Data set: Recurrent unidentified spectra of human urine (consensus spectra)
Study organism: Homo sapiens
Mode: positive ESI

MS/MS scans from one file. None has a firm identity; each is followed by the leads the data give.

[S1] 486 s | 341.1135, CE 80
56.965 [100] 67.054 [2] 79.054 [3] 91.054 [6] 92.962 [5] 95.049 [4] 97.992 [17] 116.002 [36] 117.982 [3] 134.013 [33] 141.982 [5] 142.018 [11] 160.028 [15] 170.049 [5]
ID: Probably not a sample metabolite as such: calcium adduct ion, CaC12H21N4O5+.

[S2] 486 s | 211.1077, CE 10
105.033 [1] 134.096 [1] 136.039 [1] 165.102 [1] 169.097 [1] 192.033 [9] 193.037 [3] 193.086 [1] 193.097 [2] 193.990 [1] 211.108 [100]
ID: Ion formula C10H15N2O3+; adduct and structure open. A better scan would help confirm this.

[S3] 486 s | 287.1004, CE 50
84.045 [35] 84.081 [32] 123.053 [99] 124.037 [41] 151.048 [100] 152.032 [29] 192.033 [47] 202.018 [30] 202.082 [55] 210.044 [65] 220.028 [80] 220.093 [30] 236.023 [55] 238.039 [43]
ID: By mass alone: 84.081 C5H10N+, 84.045 C4H6NO+.

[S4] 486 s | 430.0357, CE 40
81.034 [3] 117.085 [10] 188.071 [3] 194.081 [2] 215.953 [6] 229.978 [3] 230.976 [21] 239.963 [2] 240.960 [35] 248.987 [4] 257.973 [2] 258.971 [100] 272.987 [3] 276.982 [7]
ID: Likely inorganic or metal-containing ion.

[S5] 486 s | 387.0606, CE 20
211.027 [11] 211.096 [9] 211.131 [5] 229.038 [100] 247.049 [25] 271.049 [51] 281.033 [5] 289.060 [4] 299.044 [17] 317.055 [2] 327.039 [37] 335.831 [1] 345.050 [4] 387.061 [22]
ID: Mass differences fit C2H4O2 to 327.039, C6H8O6 to 211.027.

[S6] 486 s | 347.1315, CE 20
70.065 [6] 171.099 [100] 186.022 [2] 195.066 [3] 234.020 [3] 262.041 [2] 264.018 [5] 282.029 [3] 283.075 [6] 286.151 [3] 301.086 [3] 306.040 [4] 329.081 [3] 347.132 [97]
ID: Likely formula C13H24O9 ([M+Na]+, ion C13H24NaO9+).
Annotated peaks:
- 171.099: C7H16NaO3+ (loss of C6H8O6)
- 347.132: C13H24NaO9+ (precursor)

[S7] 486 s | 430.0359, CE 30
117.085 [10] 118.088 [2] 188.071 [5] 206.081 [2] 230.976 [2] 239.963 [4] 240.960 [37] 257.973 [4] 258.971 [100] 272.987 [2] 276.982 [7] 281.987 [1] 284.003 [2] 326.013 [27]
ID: Likely inorganic or metal-containing ion. A better scan would help confirm this.

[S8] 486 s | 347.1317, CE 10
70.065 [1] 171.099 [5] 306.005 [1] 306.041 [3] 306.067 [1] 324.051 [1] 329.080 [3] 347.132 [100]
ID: Mass differences fit C6H8O6 to 171.099. By mass alone: 70.065 C4H8N+.

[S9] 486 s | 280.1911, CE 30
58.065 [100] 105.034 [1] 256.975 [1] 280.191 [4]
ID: [M+H]+ of C16H25NO3; best candidate, uncertain: Axomadol, COc1cccc(C2(O)CC(O)CCC2CN(C)C)c1.
Annotated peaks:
- 58.065: C3H8N+
- 280.191: C16H26NO3+ (precursor)
Possible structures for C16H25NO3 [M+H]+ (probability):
- Axomadol, COc1cccc(C2(O)CC(O)CCC2CN(C)C)c1: 0.59
- COc1ccc(C2(O)CC(O)CCC2CN(C)C)cc1: 0.05
- COc1ccc(C2(O)CCCCC2CN(C)C)c(O)c1: 0.04
- other: 0.32

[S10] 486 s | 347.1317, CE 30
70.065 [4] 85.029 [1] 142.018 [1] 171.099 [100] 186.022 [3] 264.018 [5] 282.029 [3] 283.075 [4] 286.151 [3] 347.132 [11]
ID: Likely formula C13H24O9 ([M+Na]+, ion C13H24NaO9+).
Annotated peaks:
- 171.099: C7H16NaO3+ (loss of C6H8O6)
- 347.132: C13H24NaO9+ (precursor)

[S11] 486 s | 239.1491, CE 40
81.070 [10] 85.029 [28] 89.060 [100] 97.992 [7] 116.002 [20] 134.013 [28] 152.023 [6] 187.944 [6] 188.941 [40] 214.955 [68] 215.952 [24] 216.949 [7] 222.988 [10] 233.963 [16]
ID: Likely formula C10H22O6 ([M+H]+, ion C10H23O6+). Much of the strong signal is not assigned to this ion.

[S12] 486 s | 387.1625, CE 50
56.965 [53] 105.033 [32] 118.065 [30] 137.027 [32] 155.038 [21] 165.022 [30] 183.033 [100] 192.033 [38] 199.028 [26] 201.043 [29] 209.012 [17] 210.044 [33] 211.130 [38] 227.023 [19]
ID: Mass differences fit C6H8O6 to 211.130. By mass alone: 105.033 C7H5O+.

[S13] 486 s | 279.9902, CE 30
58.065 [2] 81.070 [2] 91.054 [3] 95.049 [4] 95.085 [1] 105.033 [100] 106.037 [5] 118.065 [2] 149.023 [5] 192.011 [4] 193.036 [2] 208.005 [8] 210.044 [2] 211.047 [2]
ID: By mass alone: 149.023 C8H5O3+, 105.033 C7H5O+.

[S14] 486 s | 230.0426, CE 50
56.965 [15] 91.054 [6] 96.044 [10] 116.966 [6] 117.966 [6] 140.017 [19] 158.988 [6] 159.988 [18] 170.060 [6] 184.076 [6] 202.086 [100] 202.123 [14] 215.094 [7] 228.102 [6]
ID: By mass alone: 96.044 C5H6NO+, 91.054 C7H7+.

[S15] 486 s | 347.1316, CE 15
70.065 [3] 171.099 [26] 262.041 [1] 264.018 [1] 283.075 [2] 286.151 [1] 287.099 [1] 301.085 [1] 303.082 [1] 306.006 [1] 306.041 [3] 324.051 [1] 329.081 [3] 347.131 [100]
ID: Likely formula C13H24O9 ([M+Na]+, ion C13H24NaO9+).
Annotated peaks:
- 171.099: C7H16NaO3+ (loss of C6H8O6)
- 347.131: C13H24NaO9+ (precursor)

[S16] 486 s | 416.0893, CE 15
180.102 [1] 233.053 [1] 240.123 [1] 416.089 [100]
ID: Ion formula C17H19N3NaO6S+; adduct and structure open. Likely class: Carboxylic acids and derivatives. Another ion of the same compound would help confirm this.
Annotated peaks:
- 180.102: C10H14NO2+
- 233.053: C9H10N2NaO4+ (loss of C8H9NO2S)
- 416.089: C17H19N3NaO6S+ (precursor)

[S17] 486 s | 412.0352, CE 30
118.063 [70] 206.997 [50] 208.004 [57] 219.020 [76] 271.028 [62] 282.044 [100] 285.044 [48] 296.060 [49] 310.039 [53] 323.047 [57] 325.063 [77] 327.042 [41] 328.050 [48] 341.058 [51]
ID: Formula candidates: C15H14F3KN3O3S+ 0.66. The first would be C15H14F3N3O3S as [M+K]+. Under C15H14F3KN3O3S+: fragments: 310.039 C14H10FKN3O2+, 296.060 C14H12FKN3O+, 285.044 C13H11FKN2O2+, 282.044 C13H10FKN3O+, 271.028 C12H9FKN2O2+, 208.004 C7H5F3NOS+.

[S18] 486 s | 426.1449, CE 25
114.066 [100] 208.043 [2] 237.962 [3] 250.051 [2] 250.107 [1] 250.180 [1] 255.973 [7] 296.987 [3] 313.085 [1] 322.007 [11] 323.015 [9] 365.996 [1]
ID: By mass alone: 114.066 C4H8N3O+. Formula candidates: C17H24N5O6S+ 0.10.

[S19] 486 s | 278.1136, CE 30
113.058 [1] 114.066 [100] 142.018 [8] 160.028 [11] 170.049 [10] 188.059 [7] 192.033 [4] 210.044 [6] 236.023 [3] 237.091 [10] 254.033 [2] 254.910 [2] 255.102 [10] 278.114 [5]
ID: By mass alone: 114.066 C4H8N3O+. Formula candidates: C13H16N3O4+ 0.17.

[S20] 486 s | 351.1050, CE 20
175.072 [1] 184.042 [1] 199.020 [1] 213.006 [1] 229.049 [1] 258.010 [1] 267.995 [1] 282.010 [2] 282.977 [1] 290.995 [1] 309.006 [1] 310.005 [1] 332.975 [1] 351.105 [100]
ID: Tentative composition C15H20NaO8+. A better scan would help confirm this.

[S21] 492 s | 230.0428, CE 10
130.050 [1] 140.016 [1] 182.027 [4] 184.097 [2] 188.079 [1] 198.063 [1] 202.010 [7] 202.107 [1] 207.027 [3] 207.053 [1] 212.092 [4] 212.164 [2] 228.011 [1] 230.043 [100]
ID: Unknown.

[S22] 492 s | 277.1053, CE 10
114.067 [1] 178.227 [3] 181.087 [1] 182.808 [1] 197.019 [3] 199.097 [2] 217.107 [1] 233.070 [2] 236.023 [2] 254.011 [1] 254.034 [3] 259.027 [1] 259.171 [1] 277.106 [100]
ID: Ion formula C10H22KO6+; adduct and structure open. Another ion of the same compound would help confirm this.

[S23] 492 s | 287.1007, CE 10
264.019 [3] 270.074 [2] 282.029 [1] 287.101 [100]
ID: Tentative composition C13H16N2NaO4+.

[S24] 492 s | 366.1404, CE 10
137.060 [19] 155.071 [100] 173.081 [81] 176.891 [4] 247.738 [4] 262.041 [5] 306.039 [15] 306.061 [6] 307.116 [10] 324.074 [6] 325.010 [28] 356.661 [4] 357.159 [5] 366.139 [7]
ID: Likely formula C14H20O10 ([M+NH4]+, ion C14H24NO10+).
Annotated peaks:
- 137.060: C8H9O2+
- 155.071: C8H11O3+
- 173.081: C8H13O4+ (loss of C6H11NO6)
- 366.139: C14H24NO10+ (precursor)

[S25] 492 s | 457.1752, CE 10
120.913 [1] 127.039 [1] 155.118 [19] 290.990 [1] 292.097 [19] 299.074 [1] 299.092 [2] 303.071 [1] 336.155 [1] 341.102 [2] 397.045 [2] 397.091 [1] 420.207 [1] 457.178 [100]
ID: Likely formula C19H28N4O7S ([M+H]+, ion C19H29N4O7S+). A better scan would help confirm this.
Annotated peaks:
- 127.039: C6H7O3+
- 155.118: C8H15N2O+
- 299.074: C17H15O3S+ (loss of C2H14N4O4)
- 457.178: C19H29N4O7S+ (precursor)

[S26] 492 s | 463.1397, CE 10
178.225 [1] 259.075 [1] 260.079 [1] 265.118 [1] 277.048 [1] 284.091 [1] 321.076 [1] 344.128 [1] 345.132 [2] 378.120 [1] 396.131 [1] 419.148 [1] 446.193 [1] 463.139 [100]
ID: Unassigned.

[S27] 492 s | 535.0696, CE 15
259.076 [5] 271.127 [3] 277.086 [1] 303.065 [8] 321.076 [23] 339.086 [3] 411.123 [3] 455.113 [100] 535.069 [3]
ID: Mass differences fit SO3 to 455.113. Formula candidates: C19H23N2O12S2+ 0.63; C27H19O10S+ 0.37. The first would be C19H22N2O12S2 as [M+H]+. Under C19H23N2O12S2+: fragments: 455.113 C19H23N2O9S+, 321.076 C11H17N2O7S+, 303.065 C11H15N2O6S+.

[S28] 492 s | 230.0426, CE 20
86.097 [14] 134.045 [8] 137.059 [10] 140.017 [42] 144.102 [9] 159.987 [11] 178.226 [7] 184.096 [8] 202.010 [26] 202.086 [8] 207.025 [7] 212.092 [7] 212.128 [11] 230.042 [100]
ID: No annotation.

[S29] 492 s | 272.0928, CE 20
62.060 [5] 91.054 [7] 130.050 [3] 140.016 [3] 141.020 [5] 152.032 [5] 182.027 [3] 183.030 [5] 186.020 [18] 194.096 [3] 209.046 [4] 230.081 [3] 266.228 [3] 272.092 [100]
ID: Likely formula C10H19NO4S ([M+Na]+, ion C10H19NNaO4S+). A better scan would help confirm this.
Annotated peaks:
- 62.060: C2H8NO+
- 91.054: C7H7+ (loss of C3H12NNaO4S)
- 130.050: C5H8NO3+ (loss of C5H11NaOS)
- 140.016: C6H6NOS+ (loss of C4H13NaO3)
- 152.032: C5H7NNaO3+ (loss of C5H12OS)
- 186.020: C5H9NNaO3S+ (loss of C5H10O)
- 272.092: C10H19NNaO4S+ (precursor)
Possible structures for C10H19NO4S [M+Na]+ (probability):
- N-acetylfelinine*, CC(=O)NC(CSC(C)(C)CCO)C(=O)O: 0.33
- other: 0.67
